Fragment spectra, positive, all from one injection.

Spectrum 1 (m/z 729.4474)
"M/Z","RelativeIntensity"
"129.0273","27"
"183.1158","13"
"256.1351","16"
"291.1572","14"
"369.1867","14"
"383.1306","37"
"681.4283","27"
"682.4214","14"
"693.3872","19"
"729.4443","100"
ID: Unassigned. Elutes at 5.6 min.

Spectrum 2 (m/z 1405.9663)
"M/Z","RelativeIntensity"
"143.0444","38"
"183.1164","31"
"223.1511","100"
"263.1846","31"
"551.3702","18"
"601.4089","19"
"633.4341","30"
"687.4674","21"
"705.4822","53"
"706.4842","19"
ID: Small ions: 143.0444 C5H7N2O3+. Elutes at 5.8 min.

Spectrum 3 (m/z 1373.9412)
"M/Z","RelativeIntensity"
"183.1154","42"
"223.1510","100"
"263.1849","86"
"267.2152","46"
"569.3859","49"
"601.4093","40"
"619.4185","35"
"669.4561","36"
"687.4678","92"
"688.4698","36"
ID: Ion formula C74H133O22+; adduct and structure open. Much of the strong signal is not assigned to this ion. Elutes at 6.1 min.

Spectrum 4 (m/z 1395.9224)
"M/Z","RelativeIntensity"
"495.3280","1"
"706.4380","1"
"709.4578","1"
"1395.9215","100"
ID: Ion formula C74H132NaO22+; adduct and structure open. Another ion of the same compound would help confirm this. Elutes at 6.3 min.

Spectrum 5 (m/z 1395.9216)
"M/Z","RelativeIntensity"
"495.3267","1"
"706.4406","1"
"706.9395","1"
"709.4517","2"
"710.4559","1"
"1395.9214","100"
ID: Ion formula C74H132NaO22+; adduct and structure open. Another ion of the same compound would help confirm this. Elutes at 6.3 min.

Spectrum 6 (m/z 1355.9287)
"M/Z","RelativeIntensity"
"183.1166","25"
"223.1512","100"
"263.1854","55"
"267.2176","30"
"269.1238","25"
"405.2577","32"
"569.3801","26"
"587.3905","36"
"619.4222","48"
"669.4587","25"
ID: Ion formula C74H131O21+; adduct and structure open. Much of the strong signal is not assigned to this ion. Elutes at 6.3 min.

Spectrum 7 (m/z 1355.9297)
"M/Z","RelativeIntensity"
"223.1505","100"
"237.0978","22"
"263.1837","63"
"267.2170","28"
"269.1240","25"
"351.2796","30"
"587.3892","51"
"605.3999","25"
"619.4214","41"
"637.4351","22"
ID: Ion formula C74H131O21+; adduct and structure open. Much of the strong signal is not assigned to this ion. Elutes at 6.3 min.

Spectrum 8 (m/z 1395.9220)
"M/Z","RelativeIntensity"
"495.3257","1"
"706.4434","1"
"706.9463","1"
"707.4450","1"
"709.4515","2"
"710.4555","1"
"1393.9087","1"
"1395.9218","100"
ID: Ion formula C74H132NaO22+; adduct and structure open. Another ion of the same compound would help confirm this. Elutes at 6.4 min.

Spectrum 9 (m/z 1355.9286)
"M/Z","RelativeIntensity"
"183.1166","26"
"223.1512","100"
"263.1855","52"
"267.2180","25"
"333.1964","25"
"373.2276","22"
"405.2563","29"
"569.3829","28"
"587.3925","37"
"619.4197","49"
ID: Ion formula C74H131O21+; adduct and structure open. Much of the strong signal is not assigned to this ion. Elutes at 6.5 min.

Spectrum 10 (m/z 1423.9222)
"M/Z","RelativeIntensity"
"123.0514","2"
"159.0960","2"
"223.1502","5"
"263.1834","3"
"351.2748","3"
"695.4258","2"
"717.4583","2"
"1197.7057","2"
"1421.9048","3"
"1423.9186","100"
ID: Tentative composition C75H119N14O13+. A better scan would help confirm this. Confidence 0.78. Elutes at 6.6 min.
Peak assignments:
  m/z 1423.9186 C75H119N14O13+ precursor
  m/z 223.1502 C6H19N6O3+

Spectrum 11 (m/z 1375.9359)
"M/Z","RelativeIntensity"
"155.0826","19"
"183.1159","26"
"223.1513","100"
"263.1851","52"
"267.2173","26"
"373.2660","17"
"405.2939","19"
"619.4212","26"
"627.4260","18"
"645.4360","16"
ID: Ion formula C77H131O20+; adduct and structure open. Much of the strong signal is not assigned to this ion. Elutes at 6.6 min.

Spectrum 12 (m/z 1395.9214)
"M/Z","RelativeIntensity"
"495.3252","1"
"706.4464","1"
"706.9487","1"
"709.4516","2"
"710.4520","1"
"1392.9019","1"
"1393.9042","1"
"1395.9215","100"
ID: Ion formula C74H132NaO22+; adduct and structure open. Another ion of the same compound would help confirm this. Elutes at 6.6 min.

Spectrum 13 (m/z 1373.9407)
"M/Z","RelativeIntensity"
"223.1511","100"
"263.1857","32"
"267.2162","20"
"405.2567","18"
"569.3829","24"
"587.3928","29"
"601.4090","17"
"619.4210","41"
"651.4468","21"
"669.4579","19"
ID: Likely Symplocolide A, COC1CC(O)CC(=O)OC(C(C)C(O)C(C)CCC2CC(OC)CC(C)O2)C(C)C(O)CC(O)C(C)C(OC)CC2CC=CC(CC(OC)CC(O)CC(=O)OC(C(C)C(O)C(C)CCC3CC(OC)CC(C)O3)C(C)C(O)CC(O)C(C)C(OC)CC3CC=CC(C1)O3)O2 (C74H132O22, [M+H]+). Much of the strong signal is not assigned to this ion. Elutes at 6.6 min.

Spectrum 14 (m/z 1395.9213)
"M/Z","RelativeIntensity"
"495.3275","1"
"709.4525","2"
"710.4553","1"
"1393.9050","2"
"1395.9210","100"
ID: Ion formula C74H132NaO22+; adduct and structure open. Another ion of the same compound would help confirm this. Elutes at 6.7 min.

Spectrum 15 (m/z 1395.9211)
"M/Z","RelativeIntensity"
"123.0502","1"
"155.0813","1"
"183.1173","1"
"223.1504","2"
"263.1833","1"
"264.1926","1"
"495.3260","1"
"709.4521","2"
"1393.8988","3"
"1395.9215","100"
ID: Ion formula C74H132NaO22+; adduct and structure open. Another ion of the same compound would help confirm this. Elutes at 6.7 min.

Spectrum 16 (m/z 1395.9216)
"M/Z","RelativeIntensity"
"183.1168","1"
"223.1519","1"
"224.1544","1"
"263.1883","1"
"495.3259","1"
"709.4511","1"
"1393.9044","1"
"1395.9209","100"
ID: Likely Symplocolide A, COC1CC(O)CC(=O)OC(C(C)C(O)C(C)CCC2CC(OC)CC(C)O2)C(C)C(O)CC(O)C(C)C(OC)CC2CC=CC(CC(OC)CC(O)CC(=O)OC(C(C)C(O)C(C)CCC3CC(OC)CC(C)O3)C(C)C(O)CC(O)C(C)C(OC)CC3CC=CC(C1)O3)O2 (C74H132O22, [M+Na]+). Class: Macrolides and analogues. Another ion of the same compound would help confirm this. Confidence 0.77. Elutes at 6.7 min.
Peak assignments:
  m/z 1395.9209 C74H132NaO22+ precursor
  m/z 223.1519 C10H23O5+
  m/z 183.1168 C14H15+

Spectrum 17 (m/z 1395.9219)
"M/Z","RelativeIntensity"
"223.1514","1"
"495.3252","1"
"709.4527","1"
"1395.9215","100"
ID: Ion formula C74H132NaO22+; adduct and structure open. Another ion of the same compound would help confirm this. Elutes at 6.7 min.

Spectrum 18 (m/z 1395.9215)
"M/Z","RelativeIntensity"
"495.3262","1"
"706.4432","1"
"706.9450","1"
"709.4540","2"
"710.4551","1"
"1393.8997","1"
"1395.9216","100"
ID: Ion formula C74H132NaO22+; adduct and structure open. Another ion of the same compound would help confirm this. Elutes at 6.8 min.

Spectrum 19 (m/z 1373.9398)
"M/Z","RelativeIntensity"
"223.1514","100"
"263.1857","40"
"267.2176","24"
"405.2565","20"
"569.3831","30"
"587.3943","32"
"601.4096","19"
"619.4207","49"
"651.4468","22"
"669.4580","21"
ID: Likely Symplocolide A, COC1CC(O)CC(=O)OC(C(C)C(O)C(C)CCC2CC(OC)CC(C)O2)C(C)C(O)CC(O)C(C)C(OC)CC2CC=CC(CC(OC)CC(O)CC(=O)OC(C(C)C(O)C(C)CCC3CC(OC)CC(C)O3)C(C)C(O)CC(O)C(C)C(OC)CC3CC=CC(C1)O3)O2 (C74H132O22, [M+H]+). Much of the strong signal is not assigned to this ion. Elutes at 6.8 min.

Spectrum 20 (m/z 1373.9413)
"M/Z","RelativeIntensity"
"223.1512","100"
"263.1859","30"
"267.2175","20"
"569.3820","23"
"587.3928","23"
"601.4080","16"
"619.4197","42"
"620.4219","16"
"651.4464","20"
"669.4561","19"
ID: Likely Symplocolide A, COC1CC(O)CC(=O)OC(C(C)C(O)C(C)CCC2CC(OC)CC(C)O2)C(C)C(O)CC(O)C(C)C(OC)CC2CC=CC(CC(OC)CC(O)CC(=O)OC(C(C)C(O)C(C)CCC3CC(OC)CC(C)O3)C(C)C(O)CC(O)C(C)C(OC)CC3CC=CC(C1)O3)O2 (C74H132O22, [M+H]+). Much of the strong signal is not assigned to this ion. Elutes at 6.8 min.

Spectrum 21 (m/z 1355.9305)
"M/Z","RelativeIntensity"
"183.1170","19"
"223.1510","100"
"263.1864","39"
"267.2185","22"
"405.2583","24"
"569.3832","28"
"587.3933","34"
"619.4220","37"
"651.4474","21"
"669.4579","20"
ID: Ion formula C74H131O21+; adduct and structure open. Much of the strong signal is not assigned to this ion. Elutes at 6.8 min.

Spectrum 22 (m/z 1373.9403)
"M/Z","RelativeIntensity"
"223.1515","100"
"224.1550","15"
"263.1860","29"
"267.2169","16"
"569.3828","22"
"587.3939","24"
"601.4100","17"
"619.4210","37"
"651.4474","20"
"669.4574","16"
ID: Likely Symplocolide A, COC1CC(O)CC(=O)OC(C(C)C(O)C(C)CCC2CC(OC)CC(C)O2)C(C)C(O)CC(O)C(C)C(OC)CC2CC=CC(CC(OC)CC(O)CC(=O)OC(C(C)C(O)C(C)CCC3CC(OC)CC(C)O3)C(C)C(O)CC(O)C(C)C(OC)CC3CC=CC(C1)O3)O2 (C74H132O22, [M+H]+). Much of the strong signal is not assigned to this ion. Elutes at 6.8 min.

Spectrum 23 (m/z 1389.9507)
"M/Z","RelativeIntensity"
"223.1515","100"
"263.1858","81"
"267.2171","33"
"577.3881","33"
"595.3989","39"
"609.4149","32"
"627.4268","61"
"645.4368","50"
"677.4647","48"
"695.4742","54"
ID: Ion formula C78H133O20+; adduct and structure open. Much of the strong signal is not assigned to this ion. Elutes at 6.9 min.

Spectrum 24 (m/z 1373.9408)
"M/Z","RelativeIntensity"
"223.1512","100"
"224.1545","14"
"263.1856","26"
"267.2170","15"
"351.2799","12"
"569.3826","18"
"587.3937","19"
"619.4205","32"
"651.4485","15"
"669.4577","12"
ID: Likely Symplocolide A, COC1CC(O)CC(=O)OC(C(C)C(O)C(C)CCC2CC(OC)CC(C)O2)C(C)C(O)CC(O)C(C)C(OC)CC2CC=CC(CC(OC)CC(O)CC(=O)OC(C(C)C(O)C(C)CCC3CC(OC)CC(C)O3)C(C)C(O)CC(O)C(C)C(OC)CC3CC=CC(C1)O3)O2 (C74H132O22, [M+H]+). Much of the strong signal is not assigned to this ion. Elutes at 6.9 min.

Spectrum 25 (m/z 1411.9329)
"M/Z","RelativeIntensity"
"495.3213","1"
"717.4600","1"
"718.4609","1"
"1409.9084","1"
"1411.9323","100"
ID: Tentative composition C78H132NaO20+. Elutes at 6.9 min.

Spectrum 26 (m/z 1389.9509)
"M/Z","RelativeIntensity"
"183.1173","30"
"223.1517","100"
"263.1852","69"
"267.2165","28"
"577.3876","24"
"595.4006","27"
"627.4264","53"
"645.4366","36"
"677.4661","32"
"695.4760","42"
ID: Ion formula C78H133O20+; adduct and structure open. Much of the strong signal is not assigned to this ion. Elutes at 6.9 min.

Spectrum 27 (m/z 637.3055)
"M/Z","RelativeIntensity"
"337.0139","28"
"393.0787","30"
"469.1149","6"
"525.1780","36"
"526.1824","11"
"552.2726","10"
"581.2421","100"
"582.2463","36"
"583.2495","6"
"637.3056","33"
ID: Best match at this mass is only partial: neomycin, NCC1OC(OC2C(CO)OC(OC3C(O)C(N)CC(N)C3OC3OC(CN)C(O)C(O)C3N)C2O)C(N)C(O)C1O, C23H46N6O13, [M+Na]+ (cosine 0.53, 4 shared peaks). Elutes at 7.0 min.

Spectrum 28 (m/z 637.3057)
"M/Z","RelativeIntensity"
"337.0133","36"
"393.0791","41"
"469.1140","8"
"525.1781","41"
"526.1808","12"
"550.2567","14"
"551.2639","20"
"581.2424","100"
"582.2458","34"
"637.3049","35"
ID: Tentative formulas, best first: C37H41N4O6+, score 0.10. Elutes at 7.0 min.

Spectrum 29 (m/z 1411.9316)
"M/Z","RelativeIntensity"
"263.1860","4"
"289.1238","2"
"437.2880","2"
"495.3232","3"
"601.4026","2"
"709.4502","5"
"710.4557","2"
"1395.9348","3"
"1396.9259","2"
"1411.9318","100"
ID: Tentative composition C78H132NaO20+. A better scan would help confirm this. Elutes at 7.0 min.

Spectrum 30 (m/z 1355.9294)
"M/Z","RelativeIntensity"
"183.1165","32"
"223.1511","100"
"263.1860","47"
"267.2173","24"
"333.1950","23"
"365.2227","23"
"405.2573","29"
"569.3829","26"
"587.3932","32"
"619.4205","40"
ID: Ion formula C74H131O21+; adduct and structure open. Much of the strong signal is not assigned to this ion. Elutes at 7.1 min.

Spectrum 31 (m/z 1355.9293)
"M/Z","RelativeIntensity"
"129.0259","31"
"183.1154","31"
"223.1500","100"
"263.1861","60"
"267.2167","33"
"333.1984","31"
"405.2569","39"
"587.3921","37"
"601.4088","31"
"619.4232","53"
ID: Ion formula C74H131O21+; adduct and structure open. Much of the strong signal is not assigned to this ion. Elutes at 7.1 min.

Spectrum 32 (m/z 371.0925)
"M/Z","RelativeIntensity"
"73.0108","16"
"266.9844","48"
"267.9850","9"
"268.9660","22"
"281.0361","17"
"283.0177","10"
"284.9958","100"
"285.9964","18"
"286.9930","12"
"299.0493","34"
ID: Probably not a sample metabolite as such: iron adduct ion, FeC14H23N2O6+. A better scan would help confirm this. Confidence 0.71. Elutes at 7.2 min.

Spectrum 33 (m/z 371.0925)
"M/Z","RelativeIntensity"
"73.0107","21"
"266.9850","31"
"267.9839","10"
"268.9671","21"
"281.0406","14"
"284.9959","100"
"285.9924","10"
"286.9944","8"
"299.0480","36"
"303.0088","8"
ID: Probably not a sample metabolite as such: iron adduct ion, FeC14H23N2O6+. A better scan would help confirm this. Confidence 0.73. Elutes at 7.2 min.

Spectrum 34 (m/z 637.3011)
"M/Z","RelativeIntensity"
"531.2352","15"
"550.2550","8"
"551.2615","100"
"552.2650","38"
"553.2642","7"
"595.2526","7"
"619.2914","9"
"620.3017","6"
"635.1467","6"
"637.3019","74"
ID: Tentative formulas, best first: C31H45N2O12+, score 0.43. Elutes at 7.3 min.

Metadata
Source: Rivulariaceae (cyanobacteria)
Mass spectrometer: maXis
Method: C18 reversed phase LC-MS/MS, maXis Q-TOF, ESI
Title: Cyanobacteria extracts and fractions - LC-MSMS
Keywords: Rivulariaceae, Cyanobacteria
Accession: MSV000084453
